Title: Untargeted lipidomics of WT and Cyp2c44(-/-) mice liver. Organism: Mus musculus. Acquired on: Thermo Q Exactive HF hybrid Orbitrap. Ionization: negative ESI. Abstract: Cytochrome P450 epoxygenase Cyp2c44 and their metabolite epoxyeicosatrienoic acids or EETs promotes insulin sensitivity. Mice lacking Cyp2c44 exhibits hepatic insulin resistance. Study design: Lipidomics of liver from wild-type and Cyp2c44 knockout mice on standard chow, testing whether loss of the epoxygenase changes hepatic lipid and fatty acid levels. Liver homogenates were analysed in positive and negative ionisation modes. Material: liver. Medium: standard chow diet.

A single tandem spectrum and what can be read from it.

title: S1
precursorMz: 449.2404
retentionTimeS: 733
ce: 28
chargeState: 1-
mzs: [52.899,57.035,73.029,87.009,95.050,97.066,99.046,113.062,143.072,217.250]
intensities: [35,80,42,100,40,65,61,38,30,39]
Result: Ion formula probably C21H37O10-. This ion alone may not settle the call. The spectrum may be mixed.
Assigned peaks: 57.035 C3H5O-; 73.029 C3H5O2-; 87.009 C3H3O3-; 95.050 C6H7O-; 97.066 C6H9O-; 99.046 C5H7O2-; 113.062 C6H9O2-; 143.072 C7H11O3-
